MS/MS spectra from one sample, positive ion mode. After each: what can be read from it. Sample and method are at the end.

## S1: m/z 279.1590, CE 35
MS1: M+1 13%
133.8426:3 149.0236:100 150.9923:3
Likely formula C16H22O4 ([M+H]+, ion C16H23O4+). Class: Benzene and substituted derivatives. (p = 0.74). RT 652 s.
Ranked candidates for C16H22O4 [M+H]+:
  Diisobutyl phthalate, CC(C)COC(=O)c1ccccc1C(=O)OCC(C)C 0.35
  Dibutyl phthalate, CCCCOC(=O)c1ccccc1C(=O)OCCCC 0.05
  none of these 0.60
Peak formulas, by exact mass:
  149.0236: C8H5O3+

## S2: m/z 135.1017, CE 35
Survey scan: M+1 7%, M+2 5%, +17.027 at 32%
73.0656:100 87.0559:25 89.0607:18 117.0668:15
[M+H]+ of C6H14O3; best candidate, uncertain: 2-(2-Ethoxyethoxy)ethanol, CCOCCOCCO. Class: Organooxygen compounds. (p = 0.60). RT 676 s.
Ranked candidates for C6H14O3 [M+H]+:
  2-(2-Ethoxyethoxy)ethanol, CCOCCOCCO 0.60
  none of these 0.40
Peak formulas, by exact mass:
  89.0607: C4H9O2+ loss of C2H6O
  73.0656: C4H9O+ loss of C2H6O2

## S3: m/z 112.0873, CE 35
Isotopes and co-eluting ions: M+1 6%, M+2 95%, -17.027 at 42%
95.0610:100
Likely formula C5H9N3 ([M+H]+, ion C5H10N3+). (p = 0.71). RT 662 s.
Ranked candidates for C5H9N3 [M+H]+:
  Betazole, NCCc1ccn[nH]1 0.30
  Histamine, NCCc1c[nH]cn1 0.04
  none of these 0.66
Peak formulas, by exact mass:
  95.0610: C5H7N2+ loss of NH3

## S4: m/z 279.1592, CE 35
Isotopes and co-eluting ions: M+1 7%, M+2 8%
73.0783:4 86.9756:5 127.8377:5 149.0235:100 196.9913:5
Ion formula probably C16H23O4+. (p = 0.54). RT 679 s.
Ranked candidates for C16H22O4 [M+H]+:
  Dibutyl phthalate, CCCCOC(=O)c1ccccc1C(=O)OCCCC 0.30
  none of these 0.70
Peak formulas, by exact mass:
  149.0235: C8H5O3+

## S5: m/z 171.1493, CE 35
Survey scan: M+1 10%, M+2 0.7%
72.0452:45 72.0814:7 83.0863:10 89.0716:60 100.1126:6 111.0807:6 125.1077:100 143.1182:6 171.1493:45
Likely formula C9H18N2O ([M+H]+, ion C9H19N2O+). (p = 0.80). RT 652 s.
Peak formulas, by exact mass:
  171.1493: precursor
  143.1182: C7H15N2O+ loss of C2H4
  125.1077: C7H13N2+ loss of C2H6O
  111.0807: C7H11O+ loss of C2H8N2
  100.1126: C6H14N+ loss of C3H5NO
  89.0716: C3H9N2O+ loss of C6H10
  83.0863: C6H11+ loss of C3H8N2O
  72.0814: C4H10N+ loss of C5H9NO
  72.0452: C3H6NO+ loss of C6H13N

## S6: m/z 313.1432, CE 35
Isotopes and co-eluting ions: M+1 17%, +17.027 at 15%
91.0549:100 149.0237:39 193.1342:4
Likely Benzyl butyl phthalate, CCCCOC(=O)c1ccccc1C(=O)OCc1ccccc1 or a close isomer (C19H20O4, [M+H]+). Class: Benzene and substituted derivatives. (p = 0.86). RT 684 s.
Ranked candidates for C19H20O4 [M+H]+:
  Benzyl butyl phthalate, CCCCOC(=O)c1ccccc1C(=O)OCc1ccccc1 0.86
  none of these 0.14
Peak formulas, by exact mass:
  149.0237: C8H5O3+
  91.0549: C7H7+

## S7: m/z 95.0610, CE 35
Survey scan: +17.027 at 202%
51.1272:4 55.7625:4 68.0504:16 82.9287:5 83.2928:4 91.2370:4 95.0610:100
Composition C5H7N2+; not identified further. A better scan would help confirm this. RT 655 s.

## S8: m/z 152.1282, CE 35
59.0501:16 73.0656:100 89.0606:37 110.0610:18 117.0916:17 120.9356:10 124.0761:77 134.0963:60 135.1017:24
Tentatively 2-(2-Ethoxyethoxy)ethanol, CCOCCOCCO or a related isomer (C6H14O3, [M+NH4]+). Class: Organooxygen compounds. (p = 0.52) The spectrum may be mixed. RT 677 s.
Ranked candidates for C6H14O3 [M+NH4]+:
  2-(2-Ethoxyethoxy)ethanol, CCOCCOCCO 0.49
  none of these 0.51
Peak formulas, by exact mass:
  117.0916: C6H13O2+ loss of H2O + NH3
  89.0606: C4H9O2+ loss of C2H9NO
  73.0656: C4H9O+ loss of C2H9NO2
  59.0501: C3H7O+ loss of C3H11NO2

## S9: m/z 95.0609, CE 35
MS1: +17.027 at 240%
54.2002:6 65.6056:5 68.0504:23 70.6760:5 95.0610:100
Likely formula C5H6N2 ([M+H]+, ion C5H7N2+). A better scan would help confirm this. (p = 0.87). RT 679 s.
Ranked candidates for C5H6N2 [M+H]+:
  2-methylpyrazine, Cc1cnccn1 0.34
  none of these 0.66
Peak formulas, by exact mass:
  95.0610: precursor
  68.0504: C4H6N+ loss of HCN

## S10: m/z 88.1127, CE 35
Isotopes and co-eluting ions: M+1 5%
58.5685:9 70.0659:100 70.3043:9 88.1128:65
Ion formula probably C5H14N+. A better scan would help confirm this. RT 672 s.

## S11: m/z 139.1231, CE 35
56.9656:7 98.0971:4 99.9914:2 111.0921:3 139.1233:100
Ion formula probably C8H15N2+. The spectrum may be mixed. RT 682 s.

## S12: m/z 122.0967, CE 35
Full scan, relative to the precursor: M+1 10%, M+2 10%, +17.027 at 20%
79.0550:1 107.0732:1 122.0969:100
Ion formula probably C8H12N+. Possibly formed in the source. (p = 0.87). RT 694 s.
Peak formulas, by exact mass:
  122.0969: precursor
  79.0550: C6H7+ loss of C2H5N

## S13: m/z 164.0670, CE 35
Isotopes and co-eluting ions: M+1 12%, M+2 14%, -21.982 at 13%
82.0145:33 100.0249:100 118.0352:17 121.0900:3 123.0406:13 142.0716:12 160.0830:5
Likely magnesium adduct ion: MgC6H10N3O+. (p = 0.56). RT 687 s.

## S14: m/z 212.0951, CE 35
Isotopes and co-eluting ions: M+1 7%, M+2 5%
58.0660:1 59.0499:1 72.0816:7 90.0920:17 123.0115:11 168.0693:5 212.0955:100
Composition C7H18NO4S+; not identified further. Class: Organic sulfonic acids and derivatives. (p = 1.00). RT 687 s.
Ranked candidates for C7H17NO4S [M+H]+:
  C[N+](C)(CCO)CCCS(=O)(=O)[O-] 0.30
  none of these 0.70
Peak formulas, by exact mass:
  212.0955: precursor
  168.0693: C5H14NO3S+ loss of C2H4O
  123.0115: C3H7O3S+ loss of C4H11NO
  90.0920: C4H12NO+
  72.0816: C4H10N+
  59.0499: C3H7O+

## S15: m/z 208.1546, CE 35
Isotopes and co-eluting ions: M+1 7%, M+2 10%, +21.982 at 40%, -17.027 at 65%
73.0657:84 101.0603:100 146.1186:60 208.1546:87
Ion formula probably C9H22NO4+. (p = 0.65). RT 689 s.
Peak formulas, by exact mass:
  208.1546: precursor
  101.0603: C5H9O2+
  73.0657: C4H9O+

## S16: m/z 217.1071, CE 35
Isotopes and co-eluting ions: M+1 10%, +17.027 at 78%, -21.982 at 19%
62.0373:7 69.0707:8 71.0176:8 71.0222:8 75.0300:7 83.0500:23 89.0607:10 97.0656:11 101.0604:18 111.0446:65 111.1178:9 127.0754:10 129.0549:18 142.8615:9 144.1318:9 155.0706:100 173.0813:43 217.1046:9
Tentatively Lactone G (AA-DEG), O=C1CCCCC(=O)OCCOCCO1 or a related isomer (C10H16O5, [M+H]+). (p = 0.60). RT 692 s.
Ranked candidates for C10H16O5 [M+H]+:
  Lactone G (AA-DEG), O=C1CCCCC(=O)OCCOCCO1 0.30
  none of these 0.70
Peak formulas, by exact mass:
  173.0813: C8H13O4+ loss of C2H4O
  155.0706: C8H11O3+ loss of C2H6O2
  129.0549: C6H9O3+ loss of C4H8O2
  127.0754: C7H11O2+ loss of C3H6O3
  111.1178: C8H15+
  111.0446: C6H7O2+
  101.0604: C5H9O2+
  97.0656: C6H9O+
  89.0607: C4H9O2+
  83.0500: C5H7O+
  69.0707: C5H9+

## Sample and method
Organism or sample type: Mus musculus
Instrument: Thermo Q Exactive Orbitrap
Study design: Primary NK cells from human blood and mouse spleen were profiled by metabolomics either freshly isolated or after 3 days of IL-2/IL-15 culture. The design compares naive and cytokine-activated NK cells.
Material: primary NK cells from spleen
Treatment: IL-2 and IL-15 stimulation
Title: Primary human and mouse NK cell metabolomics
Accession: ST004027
